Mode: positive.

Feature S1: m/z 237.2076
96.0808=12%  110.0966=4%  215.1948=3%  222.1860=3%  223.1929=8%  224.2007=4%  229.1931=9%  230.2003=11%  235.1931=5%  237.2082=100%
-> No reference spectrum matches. No formula scored well. Fragments with one fitting formula: 110.0966 C7H12N+, 96.0808 C6H10N+. RT = 339 s

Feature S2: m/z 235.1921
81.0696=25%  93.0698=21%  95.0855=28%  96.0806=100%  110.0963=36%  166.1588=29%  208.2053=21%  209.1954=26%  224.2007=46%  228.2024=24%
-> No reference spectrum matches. No formula scored well. Fragments with one fitting formula: 166.1588 C11H20N+, 110.0963 C7H12N+, 96.0806 C6H10N+. RT = 342 s

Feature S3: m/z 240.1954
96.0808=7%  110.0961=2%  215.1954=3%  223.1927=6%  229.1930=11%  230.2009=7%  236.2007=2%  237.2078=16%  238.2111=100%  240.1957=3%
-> Best ion formula, uncertain: C14H26NO2+. Much of the strong signal is not assigned to this ion. RT = 343 s

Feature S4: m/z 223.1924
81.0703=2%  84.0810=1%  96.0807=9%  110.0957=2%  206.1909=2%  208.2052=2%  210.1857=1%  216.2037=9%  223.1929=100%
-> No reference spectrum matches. No formula scored well. Fragments with one fitting formula: 96.0807 C6H10N+, 84.0810 C5H10N+. RT = 349 s

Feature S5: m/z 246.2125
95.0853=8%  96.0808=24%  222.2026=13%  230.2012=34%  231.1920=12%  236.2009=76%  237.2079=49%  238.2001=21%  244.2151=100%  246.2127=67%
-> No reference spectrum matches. No formula scored well. RT = 353 s

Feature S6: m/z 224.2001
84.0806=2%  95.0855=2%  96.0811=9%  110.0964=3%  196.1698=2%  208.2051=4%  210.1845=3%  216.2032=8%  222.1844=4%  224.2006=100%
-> Best ion formula, uncertain: C14H26NO+. Estimated probability 0.65. RT = 356 s.
Assigned peaks: 84.0806: C5H10N+ loss of C9H16O; 95.0855: C7H11+ loss of C7H15NO; 96.0811: C6H10N+ loss of C8H16O; 110.0964: C7H12N+ loss of C7H14O; 196.1698: C12H22NO+ loss of C2H4; 210.1845: C13H24NO+ loss of CH2; 224.2006: C14H26NO+ precursor

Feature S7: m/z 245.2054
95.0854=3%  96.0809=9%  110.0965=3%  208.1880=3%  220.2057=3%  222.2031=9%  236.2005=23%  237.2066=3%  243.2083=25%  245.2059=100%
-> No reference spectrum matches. No formula scored well. RT = 361 s

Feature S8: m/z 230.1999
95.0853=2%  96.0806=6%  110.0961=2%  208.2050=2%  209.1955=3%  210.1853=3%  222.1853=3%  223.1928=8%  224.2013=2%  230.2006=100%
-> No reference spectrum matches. No formula scored well. RT = 365 s

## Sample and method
Species: Xestospongia (sponge)
Preparation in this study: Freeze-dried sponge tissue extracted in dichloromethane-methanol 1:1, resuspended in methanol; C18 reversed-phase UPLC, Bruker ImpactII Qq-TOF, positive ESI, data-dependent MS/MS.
Material: frozen sponge tissue
Extract: dichloromethane-methanol (1:1)
Method: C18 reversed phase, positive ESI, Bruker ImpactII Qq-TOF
Setting: Solomon Islands
Dataset: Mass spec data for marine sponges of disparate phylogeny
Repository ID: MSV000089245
